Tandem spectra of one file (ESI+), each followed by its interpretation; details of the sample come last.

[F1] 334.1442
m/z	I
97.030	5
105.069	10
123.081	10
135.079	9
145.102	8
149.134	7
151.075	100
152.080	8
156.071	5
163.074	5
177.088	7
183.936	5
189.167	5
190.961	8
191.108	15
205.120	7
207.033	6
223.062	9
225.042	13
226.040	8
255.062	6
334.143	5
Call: [M+Na]+ of C19H21NO3; best candidate, uncertain: Piperettine, O=C(C=CC=CC=Cc1ccc2c(c1)OCO2)N1CCCCC1. Class: Benzodioxoles. Another ion of the same compound would help confirm this. Estimated probability 0.62. tR 373 s.
Peaks: 123.081 C8H11O+; 135.079 C7H12NaO+ (C12H9NO2 lost); 145.102 C11H13+ (C8H8NNaO3 lost); 149.134 C11H17+ (C8H4NNaO3 lost); 151.075 C9H11O2+ (C10H10NNaO lost); 163.074 C8H12NaO2+ (C11H9NO lost); 334.143 precursor

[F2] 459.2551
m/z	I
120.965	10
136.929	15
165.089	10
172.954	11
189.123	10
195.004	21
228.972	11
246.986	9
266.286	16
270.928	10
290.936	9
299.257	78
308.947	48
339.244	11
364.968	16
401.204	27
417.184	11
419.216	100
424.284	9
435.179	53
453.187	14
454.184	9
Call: No annotation. tR 373 s.

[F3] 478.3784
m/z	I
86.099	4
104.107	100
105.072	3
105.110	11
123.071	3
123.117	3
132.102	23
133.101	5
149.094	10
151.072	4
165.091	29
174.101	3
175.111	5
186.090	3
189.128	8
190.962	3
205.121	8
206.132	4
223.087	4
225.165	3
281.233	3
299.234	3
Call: Formula candidates: C25H52NO7+ (50% of fragment height). If C25H52NO7+: fragment formulas: 189.128 C13H17O+, 165.091 C10H13O2+, 133.101 C10H13+. tR 374 s.

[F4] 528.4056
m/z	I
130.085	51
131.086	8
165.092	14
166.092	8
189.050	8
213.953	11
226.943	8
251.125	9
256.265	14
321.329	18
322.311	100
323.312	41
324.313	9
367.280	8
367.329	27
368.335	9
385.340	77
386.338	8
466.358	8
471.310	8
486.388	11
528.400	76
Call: No confident match or formula. tR 375 s.

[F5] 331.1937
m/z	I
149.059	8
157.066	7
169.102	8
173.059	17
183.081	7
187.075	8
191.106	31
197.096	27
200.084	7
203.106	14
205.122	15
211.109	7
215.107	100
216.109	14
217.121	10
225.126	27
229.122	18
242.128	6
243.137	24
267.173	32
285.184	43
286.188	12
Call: [M+H]+ of C20H26O4; best candidate, uncertain: Carnosol, CC(C)c1cc2c(c(O)c1O)C13CCCC(C)(C)C1CC2OC3=O. Class: Prenol lipids. Estimated probability 0.64. tR 377 s.
Ranked candidates for C20H26O4 [M+H]+: 64% Carnosol, CC(C)c1cc2c(c(O)c1O)C13CCCC(C)(C)C1CC2OC3=O; 5% CC(C)c1cc2c(c(O)c1O)C1C3CCC(C)(C)C1CC2OC3=O; 4% CC(C)c1cc(O)c2c(c1O)C1CC3C(C)(C)CCCC23C(=O)O1; 3% CC(C)C1=CC(=O)C2=C(CCC3C(C)(C)CCCC23C(=O)O)C1=O; 24% something else
Peaks: 149.059 C9H9O2+ (C11H18O2 lost); 157.066 C11H9O+ (C9H18O3 lost); 169.102 C13H13+ (C7H14O4 lost); 173.059 C11H9O2+ (C9H18O2 lost); 183.081 C13H11O+ (C7H16O3 lost); 187.075 C12H11O2+ (C8H16O2 lost); 191.106 C12H15O2+ (C8H12O2 lost); 197.096 C14H13O+ (C6H14O3 lost); 205.122 C13H17O2+ (C7H10O2 lost); 215.107 C14H15O2+ (C6H12O2 lost); 229.122 C15H17O2+ (C5H10O2 lost); 285.184 C19H25O2+ (CH2O2 lost)

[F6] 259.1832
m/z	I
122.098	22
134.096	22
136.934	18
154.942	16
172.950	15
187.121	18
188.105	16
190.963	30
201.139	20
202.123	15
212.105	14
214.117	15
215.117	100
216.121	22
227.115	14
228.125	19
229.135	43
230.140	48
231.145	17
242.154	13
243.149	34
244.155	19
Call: Losses from the precursor: NH3 to 242.154. tR 379 s.

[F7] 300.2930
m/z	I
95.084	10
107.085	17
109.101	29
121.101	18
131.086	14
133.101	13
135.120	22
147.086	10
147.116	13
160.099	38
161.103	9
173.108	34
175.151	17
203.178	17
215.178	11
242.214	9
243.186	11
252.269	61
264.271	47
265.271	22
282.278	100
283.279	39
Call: Tentatively the lipid SPB 18:1;O2 (C18H37NO2, [M+H]+). tR 384 s.

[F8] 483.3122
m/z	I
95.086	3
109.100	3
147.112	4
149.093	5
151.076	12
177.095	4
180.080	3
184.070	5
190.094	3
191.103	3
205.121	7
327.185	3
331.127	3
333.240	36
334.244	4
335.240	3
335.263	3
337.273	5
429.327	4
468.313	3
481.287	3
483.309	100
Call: By mass alone: 151.076 C9H11O2+, 95.086 C7H11+. tR 388 s.

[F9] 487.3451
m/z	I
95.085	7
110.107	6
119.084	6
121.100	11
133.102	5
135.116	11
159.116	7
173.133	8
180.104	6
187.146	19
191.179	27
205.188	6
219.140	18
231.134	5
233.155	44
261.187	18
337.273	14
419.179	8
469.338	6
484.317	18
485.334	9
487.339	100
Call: By mass alone: 173.133 C13H17+, 133.102 C10H13+, 95.085 C7H11+. tR 389 s.

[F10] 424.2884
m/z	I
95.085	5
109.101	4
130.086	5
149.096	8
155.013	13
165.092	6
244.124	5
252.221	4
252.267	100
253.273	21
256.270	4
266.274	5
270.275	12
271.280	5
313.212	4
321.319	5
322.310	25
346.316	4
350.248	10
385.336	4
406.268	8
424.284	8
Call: Best ion formula, uncertain: C20H43NO6P+. This scan alone may not settle the call. tR 390 s.

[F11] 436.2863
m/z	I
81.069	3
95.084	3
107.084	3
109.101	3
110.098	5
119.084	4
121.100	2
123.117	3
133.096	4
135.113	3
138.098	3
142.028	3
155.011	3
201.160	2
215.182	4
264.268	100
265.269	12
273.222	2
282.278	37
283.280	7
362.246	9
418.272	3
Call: Ion formula C21H43NO6P+; adduct and structure open. This scan alone may not settle the call. Estimated probability 0.96. tR 391 s.
Peaks: 264.268 C18H34N+ (C3H9O6P lost); 362.246 C18H37NO4P+ (C3H6O2 lost)

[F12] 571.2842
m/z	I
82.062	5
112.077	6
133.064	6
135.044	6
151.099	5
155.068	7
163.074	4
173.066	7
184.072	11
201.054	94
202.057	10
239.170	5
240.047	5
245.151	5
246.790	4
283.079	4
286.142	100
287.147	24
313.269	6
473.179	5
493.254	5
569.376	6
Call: Best ion formula, uncertain: C34H39N2O6+. This scan alone may not settle the call. Estimated probability 0.88. tR 392 s.
Peaks: 133.064 C9H9O+; 135.044 C8H7O2+; 201.054 C12H9O3+; 245.151 C11H21N2O4+; 286.142 C14H22O6+•

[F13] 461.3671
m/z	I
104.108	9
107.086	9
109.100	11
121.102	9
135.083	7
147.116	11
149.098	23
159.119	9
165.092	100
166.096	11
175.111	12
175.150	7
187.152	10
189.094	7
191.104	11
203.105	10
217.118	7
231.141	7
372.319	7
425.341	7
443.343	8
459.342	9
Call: Ion C29H49O4+, likely [M+H]+ of C29H48O4; structure open. Class: Prenol lipids. Estimated probability 0.78. tR 392 s.
Ranked candidates for C29H48O4 [M+H]+: 39% 13'-carboxy-alpha-tocopherol, Cc1c(C)c2c(c(C)c1O)CCC(C)(CCCC(C)CCCC(C)CCCC(C)C(=O)O)O2; 3% Cc1c(C)c2c(c(C)c1O)CC(CCCC(C)CCCC(C)CCCC(C)C)C(C(=O)O)O2 (in silico); 58% something else
Peaks: 107.086 C8H11+; 121.102 C9H13+; 165.092 C10H13O2+; 425.341 C29H45O2+ (2 H2O lost)

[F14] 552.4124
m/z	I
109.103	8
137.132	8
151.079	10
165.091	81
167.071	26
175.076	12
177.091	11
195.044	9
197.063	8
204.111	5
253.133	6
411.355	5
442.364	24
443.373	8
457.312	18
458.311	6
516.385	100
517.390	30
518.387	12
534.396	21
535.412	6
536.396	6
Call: Losses from the precursor: H2O to 534.396. By mass alone: 167.071 C9H11O3+, 137.132 C10H17+. tR 397 s.

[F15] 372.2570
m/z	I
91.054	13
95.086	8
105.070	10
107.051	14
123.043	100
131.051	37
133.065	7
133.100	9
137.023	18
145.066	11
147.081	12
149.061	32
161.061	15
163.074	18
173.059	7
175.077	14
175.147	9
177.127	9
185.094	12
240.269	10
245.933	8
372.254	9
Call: Best ion formula, uncertain: C23H34NO3+. This scan alone may not settle the call. tR 399 s.

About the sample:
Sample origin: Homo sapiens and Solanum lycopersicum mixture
Instrument: maXis
Study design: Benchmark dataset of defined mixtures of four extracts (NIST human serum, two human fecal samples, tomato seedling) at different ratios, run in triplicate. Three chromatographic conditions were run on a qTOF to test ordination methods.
Serum percent: 0
Material: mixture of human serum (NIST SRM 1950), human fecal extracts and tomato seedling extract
Extract: 70/30 methanol/water, SPE Oasis HLB
Title: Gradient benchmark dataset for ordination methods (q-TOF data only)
